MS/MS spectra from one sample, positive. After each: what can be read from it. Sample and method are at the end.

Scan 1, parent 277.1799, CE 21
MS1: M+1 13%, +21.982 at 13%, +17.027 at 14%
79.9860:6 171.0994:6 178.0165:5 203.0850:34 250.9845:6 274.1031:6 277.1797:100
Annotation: Tentative composition C17H25O3+. This scan alone may not settle the call. Retention 29.1 min.

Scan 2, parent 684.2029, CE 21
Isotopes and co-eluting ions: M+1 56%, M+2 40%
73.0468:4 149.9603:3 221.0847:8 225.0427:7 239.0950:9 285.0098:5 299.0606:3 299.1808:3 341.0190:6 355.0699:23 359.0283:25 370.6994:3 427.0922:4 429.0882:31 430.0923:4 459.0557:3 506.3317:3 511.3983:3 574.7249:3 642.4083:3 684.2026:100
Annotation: Likely siloxane background ion. Confidence 0.95. Retention 29.1 min.

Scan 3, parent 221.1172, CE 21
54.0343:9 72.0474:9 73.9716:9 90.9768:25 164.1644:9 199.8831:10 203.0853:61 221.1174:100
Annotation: Tentative composition C13H17O3+. May be an in-source fragment. Retention 29.1 min.

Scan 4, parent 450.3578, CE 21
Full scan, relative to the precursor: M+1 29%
59.8977:10 60.0808:100[C3H10N+] 97.0215:10 127.8609:9 168.1862:11 201.7679:10 215.8020:9 256.8079:8 266.1193:9 288.7915:9
Annotation: Tentative composition C27H48NO4+. Confidence 0.85. Retention 29.1 min.

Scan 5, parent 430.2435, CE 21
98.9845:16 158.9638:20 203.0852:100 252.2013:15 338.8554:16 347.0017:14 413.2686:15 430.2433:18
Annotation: Candidate ion formulas, none certain: C21H36NO8+ (29% of fragment height). The spectrum may be mixed. Retention 29.1 min.

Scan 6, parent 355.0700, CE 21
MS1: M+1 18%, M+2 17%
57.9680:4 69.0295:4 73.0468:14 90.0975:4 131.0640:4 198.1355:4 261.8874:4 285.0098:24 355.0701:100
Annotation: Likely siloxane background ion. This scan alone may not settle the call. Confidence 0.93. Retention 29.1 min.

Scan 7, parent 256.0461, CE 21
117.0250:8 130.0539:10 194.0093:63[C9H8NS2+ loss of C2H6O2] 234.8560:10 256.0458:100[C11H14NO2S2+ precursor]
Annotation: Tentative composition C11H14NO2S2+. This scan alone may not settle the call. Confidence 0.85. The spectrum may be mixed. Retention 29.1 min.

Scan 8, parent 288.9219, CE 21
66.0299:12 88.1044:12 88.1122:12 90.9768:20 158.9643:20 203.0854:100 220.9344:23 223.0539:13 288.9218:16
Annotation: Likely inorganic or metal-containing ion. Confidence 0.80. Retention 29.1 min.

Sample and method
Species: Homo sapiens; human cytomegalovirus
Acquired on: Thermo Orbitrap Exploris 240
Material: cultured primary fibroblast cells
Time: 72 hours post infection
Strain: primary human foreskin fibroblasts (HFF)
Method: positive mode, reversed phase C18
Treatment: HCMV infection with vehicle (water)
This injection: dna synthesis inhibtor: H20 Time
Project: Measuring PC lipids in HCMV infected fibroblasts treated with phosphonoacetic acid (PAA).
